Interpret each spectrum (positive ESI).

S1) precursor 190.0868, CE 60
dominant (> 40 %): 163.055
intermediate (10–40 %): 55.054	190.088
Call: Best ion formula, uncertain: C11H12NO2+. This scan alone may not settle the call.

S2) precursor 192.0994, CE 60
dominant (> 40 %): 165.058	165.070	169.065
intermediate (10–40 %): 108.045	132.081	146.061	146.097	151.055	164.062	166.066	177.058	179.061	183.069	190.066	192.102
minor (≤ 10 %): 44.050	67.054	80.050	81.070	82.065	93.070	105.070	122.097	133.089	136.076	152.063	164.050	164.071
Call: Low-mass fragments fit 136.076 C8H10NO+, 122.097 C8H12N+, 93.070 C7H9+, 82.065 C5H8N+, 81.070 C6H9+, 80.050 C5H6N+, 67.054 C5H7+, 44.050 C2H6N+. No formula scored well. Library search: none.

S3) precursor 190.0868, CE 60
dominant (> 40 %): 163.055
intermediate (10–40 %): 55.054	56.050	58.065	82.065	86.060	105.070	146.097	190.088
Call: Best ion formula, uncertain: C11H12NO2+. Estimated probability 0.79.
Peak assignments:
55.054 C4H7+
56.050 C3H6N+
58.065 C3H8N+
82.065 C5H8N+
86.060 C4H8NO+
105.070 C8H9+ loss of C3H3NO2
146.097 C10H12N+ loss of CO2
190.088 C11H12NO2+ precursor

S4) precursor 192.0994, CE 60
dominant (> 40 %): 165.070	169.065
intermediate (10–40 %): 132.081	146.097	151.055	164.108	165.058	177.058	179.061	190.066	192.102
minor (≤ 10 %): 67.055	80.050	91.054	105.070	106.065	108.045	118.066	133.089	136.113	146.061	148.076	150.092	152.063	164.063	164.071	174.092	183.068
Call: Low-mass fragments fit 150.092 C9H12NO+, 146.061 C9H8NO+, 136.113 C9H14N+, 118.066 C8H8N+, 80.050 C5H6N+, 67.055 C5H7+. No formula scored well. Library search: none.

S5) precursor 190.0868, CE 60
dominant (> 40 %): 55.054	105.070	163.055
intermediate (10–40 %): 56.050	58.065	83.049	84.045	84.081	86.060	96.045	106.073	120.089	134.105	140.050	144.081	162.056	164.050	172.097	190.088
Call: Best ion formula, uncertain: C11H12NO2+. Estimated probability 0.68.
Peak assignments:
55.054 C4H7+
56.050 C3H6N+
58.065 C3H8N+
83.049 C5H7O+
84.045 C4H6NO+
86.060 C4H8NO+
96.045 C5H6NO+ loss of C6H6O
105.070 C8H9+ loss of C3H3NO2
140.050 C10H6N+ loss of CH6O2
144.081 C10H10N+ loss of CH2O2
162.056 C9H8NO2+ loss of C2H4
190.088 C11H12NO2+ precursor

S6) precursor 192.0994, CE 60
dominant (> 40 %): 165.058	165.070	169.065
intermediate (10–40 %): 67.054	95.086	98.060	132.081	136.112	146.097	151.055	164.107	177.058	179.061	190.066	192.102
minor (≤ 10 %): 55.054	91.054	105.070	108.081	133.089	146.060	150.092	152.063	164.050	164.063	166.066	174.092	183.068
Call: Low-mass fragments fit 150.092 C9H12NO+, 146.060 C9H8NO+, 136.112 C9H14N+, 108.081 C7H10N+, 98.060 C5H8NO+, 95.086 C7H11+, 67.054 C5H7+, 55.054 C4H7+. No formula scored well. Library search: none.

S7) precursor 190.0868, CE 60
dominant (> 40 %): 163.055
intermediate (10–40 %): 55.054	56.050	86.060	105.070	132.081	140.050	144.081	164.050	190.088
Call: Best ion formula, uncertain: C11H12NO2+. This scan alone may not settle the call. Estimated probability 0.78.
Peak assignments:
55.054 C4H7+
56.050 C3H6N+
86.060 C4H8NO+
105.070 C8H9+ loss of C3H3NO2
132.081 C9H10N+ loss of C2H2O2
140.050 C10H6N+ loss of CH6O2
144.081 C10H10N+ loss of CH2O2
190.088 C11H12NO2+ precursor

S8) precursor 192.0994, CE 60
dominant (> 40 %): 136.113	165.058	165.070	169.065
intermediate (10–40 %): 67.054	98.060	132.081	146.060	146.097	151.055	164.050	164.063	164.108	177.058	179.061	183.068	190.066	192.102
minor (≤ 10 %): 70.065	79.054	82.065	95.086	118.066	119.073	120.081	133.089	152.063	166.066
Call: Low-mass fragments fit 146.060 C9H8NO+, 136.113 C9H14N+, 120.081 C8H10N+, 118.066 C8H8N+, 98.060 C5H8NO+, 95.086 C7H11+, 82.065 C5H8N+, 79.054 C6H7+, 70.065 C4H8N+, 67.054 C5H7+. No formula scored well. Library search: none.

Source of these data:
Mass spectrometer: Thermo Orbitrap Exploris 480
Preparation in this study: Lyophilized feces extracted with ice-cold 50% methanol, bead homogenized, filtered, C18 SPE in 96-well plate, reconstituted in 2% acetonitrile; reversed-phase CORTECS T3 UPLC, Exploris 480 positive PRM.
Sample metadata: extract: 50% methanol, C18 solid phase extraction; material: feces; clinical group: healthy control; sample source: Fecal sample; condition: Control
Project: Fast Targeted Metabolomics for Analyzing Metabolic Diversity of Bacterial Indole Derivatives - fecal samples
